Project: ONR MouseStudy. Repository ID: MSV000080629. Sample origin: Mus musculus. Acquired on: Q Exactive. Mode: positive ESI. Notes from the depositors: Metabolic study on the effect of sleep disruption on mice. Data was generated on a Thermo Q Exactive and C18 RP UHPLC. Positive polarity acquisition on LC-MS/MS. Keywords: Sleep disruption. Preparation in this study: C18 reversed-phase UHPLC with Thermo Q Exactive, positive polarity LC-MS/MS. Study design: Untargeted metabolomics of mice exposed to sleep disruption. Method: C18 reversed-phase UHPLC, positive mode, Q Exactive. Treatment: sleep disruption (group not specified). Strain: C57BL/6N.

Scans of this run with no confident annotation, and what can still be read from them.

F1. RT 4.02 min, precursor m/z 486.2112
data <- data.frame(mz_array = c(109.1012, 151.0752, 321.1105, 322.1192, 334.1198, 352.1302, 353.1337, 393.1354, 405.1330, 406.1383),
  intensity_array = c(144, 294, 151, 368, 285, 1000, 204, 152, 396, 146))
Small ions: 109.1012 C8H13+. No confident formula. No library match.

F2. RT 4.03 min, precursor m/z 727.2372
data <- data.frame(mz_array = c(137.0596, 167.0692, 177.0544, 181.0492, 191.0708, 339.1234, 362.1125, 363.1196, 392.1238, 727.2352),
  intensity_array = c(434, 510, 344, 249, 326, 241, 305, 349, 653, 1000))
Ion C38H40NaO13+, likely [M+Na]+ of C38H40O13; structure open. This scan alone may not settle the call.
Peak assignments: 177.0544 C10H9O3+ | 181.0492 C9H9O4+ | 191.0708 C11H11O3+ | 339.1234 C20H19O5+ | 362.1125 C20H19NaO5+• | 363.1196 C20H20NaO5+ | 727.2352 C38H40NaO13+ precursor

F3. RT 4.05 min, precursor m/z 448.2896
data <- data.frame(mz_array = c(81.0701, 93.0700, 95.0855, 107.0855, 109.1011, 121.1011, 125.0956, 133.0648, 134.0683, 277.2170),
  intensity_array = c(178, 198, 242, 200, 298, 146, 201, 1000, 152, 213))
Ion C22H42NO8+, likely [M+NH4]+ of C22H38O8; structure open. This scan alone may not settle the call.
Peak assignments: 81.0701 C6H9+ | 93.0700 C7H9+ | 95.0855 C7H11+ | 107.0855 C8H11+ | 109.1011 C8H13+ | 121.1011 C9H13+ | 125.0956 C8H13O+ | 133.0648 C9H9O+

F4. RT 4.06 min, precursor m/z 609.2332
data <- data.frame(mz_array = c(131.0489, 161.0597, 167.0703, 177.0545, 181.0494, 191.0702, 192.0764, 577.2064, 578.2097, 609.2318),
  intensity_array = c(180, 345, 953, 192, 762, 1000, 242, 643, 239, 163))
Tentative composition C33H37O11+.
Peak assignments: 131.0489 C9H7O+ | 161.0597 C10H9O2+ | 167.0703 C9H11O3+ | 177.0545 C10H9O3+ | 181.0494 C9H9O4+ | 191.0702 C11H11O3+ | 577.2064 C32H33O10+ loss of CH4O | 609.2318 C33H37O11+ precursor

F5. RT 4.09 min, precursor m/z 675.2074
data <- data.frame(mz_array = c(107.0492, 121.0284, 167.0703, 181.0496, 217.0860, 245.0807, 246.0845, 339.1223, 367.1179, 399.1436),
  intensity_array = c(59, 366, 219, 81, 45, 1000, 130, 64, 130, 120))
Tentative composition C36H35O13+.
Peak assignments: 107.0492 C7H7O+ | 121.0284 C7H5O2+ | 167.0703 C9H11O3+ | 181.0496 C9H9O4+ | 217.0860 C13H13O3+ | 245.0807 C14H13O4+ | 339.1223 C20H19O5+ | 367.1179 C21H19O6+ | 399.1436 C22H23O7+

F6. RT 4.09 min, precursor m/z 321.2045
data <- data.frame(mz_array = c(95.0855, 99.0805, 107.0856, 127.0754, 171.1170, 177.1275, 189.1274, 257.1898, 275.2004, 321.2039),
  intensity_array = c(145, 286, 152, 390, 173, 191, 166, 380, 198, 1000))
Ion C19H29O4+, likely [M+H]+ of C19H28O4; structure open.
Peak assignments: 95.0855 C7H11+ | 99.0805 C6H11O+ | 107.0856 C8H11+ | 127.0754 C7H11O2+ | 171.1170 C13H15+ | 177.1275 C12H17O+ | 189.1274 C13H17O+ | 257.1898 C18H25O+ loss of CH2O2 + H2O | 275.2004 C18H27O2+ loss of CH2O2 | 321.2039 C19H29O4+ precursor

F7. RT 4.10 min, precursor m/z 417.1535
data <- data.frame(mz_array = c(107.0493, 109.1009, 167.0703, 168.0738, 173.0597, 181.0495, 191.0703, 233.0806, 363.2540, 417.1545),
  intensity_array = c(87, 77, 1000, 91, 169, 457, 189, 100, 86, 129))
Ion C22H25O8+, likely [M+H]+ of C22H24O8; structure open. This scan alone may not settle the call.
Chance of each structure: COc1cc(C2OCC3C(c4cc(OC)c5c(c4)OCO5)OCC23)cc(OC)c1O as [M+H]+ 0.06 | COc1cc(C2OCC3C(c4cc(OC)c(O)c(OC)c4)OCC23)cc(C=O)c1O as [M+H]+ 0.03 | Ciwujiatone, COc1cc(C(=O)C2COC(c3cc(OC)c(O)c(OC)c3)C2CO)cc(OC)c1O as [M+H-H2O]+ 0.03 | 1-Acetoxypinoresinol, COc1cc(C2OCC3(OC(C)=O)C(c4ccc(O)c(OC)c4)OCC23)ccc1O as [M+H]+ 0.03 | not listed 0.85
Peak assignments: 107.0493 C7H7O+ | 109.1009 C8H13+ | 167.0703 C9H11O3+ | 173.0597 C11H9O2+ | 181.0495 C9H9O4+ | 191.0703 C11H11O3+ | 233.0806 C13H13O4+ | 417.1545 C22H25O8+ precursor

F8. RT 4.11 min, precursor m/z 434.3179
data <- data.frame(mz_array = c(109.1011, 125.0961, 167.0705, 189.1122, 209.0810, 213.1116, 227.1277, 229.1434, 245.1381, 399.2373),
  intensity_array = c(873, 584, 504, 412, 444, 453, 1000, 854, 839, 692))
Small ions: 109.1011 C8H13+. No confident formula. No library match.
